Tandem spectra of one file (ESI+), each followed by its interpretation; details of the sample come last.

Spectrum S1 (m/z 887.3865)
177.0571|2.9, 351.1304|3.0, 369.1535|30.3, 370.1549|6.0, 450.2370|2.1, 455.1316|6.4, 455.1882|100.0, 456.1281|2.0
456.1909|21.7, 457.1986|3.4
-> Best ion formula, uncertain: C40H64NaO20+. Elutes at 3.1 min.

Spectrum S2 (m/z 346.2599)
107.0861|20.8 C8H11+, 121.1024|25.1 C9H13+, 133.1021|22.8 C10H13+, 167.1439|18.8 C11H19O+, 189.1113|21.1 C9H17O4+, 195.1393|30.7, 213.1470|61.0 C12H21O3+, 275.2010|100.0 C18H27O2+ (loss of H9NO3)
293.2126|48.5 C18H29O3+ (loss of 2 H2O + NH3), 294.2084|24.8 C17H28NO3+ (loss of CH8O2)
-> Best ion formula, uncertain: C18H36NO5+. This scan alone may not settle the call. Elutes at 4.1 min.

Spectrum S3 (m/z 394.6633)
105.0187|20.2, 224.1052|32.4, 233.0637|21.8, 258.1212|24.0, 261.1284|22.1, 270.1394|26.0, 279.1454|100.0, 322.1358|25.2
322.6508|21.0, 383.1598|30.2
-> By mass alone: 105.0187 C3H5O4+. Elutes at 4.0 min.

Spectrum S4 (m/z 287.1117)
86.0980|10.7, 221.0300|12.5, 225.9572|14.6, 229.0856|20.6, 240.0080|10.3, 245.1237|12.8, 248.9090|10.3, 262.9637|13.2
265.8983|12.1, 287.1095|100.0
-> By mass alone: 86.0980 C5H12N+. Often a marker: 86.0980 (leucine or isoleucine immonium); isomers are possible. Elutes at 0.7 min.

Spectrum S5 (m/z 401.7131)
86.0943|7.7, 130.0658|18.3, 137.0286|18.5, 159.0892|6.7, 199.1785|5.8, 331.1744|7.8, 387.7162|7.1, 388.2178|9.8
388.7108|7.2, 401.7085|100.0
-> By mass alone: 130.0658 C9H8N+. Often a marker: 130.0658 (indole methylene); isomers are possible. Elutes at 4.7 min.

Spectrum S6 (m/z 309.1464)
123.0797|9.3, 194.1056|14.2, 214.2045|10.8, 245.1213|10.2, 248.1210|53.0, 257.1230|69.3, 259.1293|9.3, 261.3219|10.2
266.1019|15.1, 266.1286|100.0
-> No annotation. Elutes at 4.4 min.

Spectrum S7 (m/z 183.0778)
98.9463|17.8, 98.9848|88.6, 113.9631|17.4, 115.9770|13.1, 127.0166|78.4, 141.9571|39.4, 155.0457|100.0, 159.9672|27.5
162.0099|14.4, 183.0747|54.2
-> Losses from the precursor: C2H4 to 155.0457, C4H8 to 127.0166. Formula candidates: C6H16O4P+ 0.19. Elutes at 2.7 min.

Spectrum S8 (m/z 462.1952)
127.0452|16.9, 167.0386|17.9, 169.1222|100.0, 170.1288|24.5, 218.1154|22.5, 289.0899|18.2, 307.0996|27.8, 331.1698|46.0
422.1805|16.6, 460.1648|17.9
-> Best ion formula, uncertain: C20H32NO11+. This scan alone may not settle the call. Elutes at 1.9 min.

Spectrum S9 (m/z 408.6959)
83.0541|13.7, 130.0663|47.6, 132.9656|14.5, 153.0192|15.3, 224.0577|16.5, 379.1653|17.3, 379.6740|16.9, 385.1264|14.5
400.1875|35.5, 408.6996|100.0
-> By mass alone: 130.0663 C9H8N+. Often a marker: 130.0663 (indole methylene); isomers are possible. Elutes at 3.0 min.

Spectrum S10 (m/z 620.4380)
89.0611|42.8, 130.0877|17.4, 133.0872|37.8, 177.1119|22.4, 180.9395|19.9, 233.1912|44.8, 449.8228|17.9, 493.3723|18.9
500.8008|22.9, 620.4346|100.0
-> By mass alone: 130.0877 C6H12NO2+, 89.0611 C4H9O2+. Often a marker: 89.0611 (polyethylene glycol unit); isomers are possible. Elutes at 7.5 min.

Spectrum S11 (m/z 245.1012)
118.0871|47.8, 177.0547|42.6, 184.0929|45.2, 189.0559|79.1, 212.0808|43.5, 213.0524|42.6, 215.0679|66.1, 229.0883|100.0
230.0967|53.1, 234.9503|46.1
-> Unassigned. Elutes at 0.7 min.

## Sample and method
Source: Citrus sinensis
Instrument: maXis 4G
Preparation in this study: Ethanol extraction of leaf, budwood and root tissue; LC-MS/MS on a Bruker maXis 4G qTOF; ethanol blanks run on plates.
Genotype: rootstock Swingle
Setting: orchard grove
Extract: ethanol
Disease rating: 5
Material: Budwood
Strain: Valencia scion
Project: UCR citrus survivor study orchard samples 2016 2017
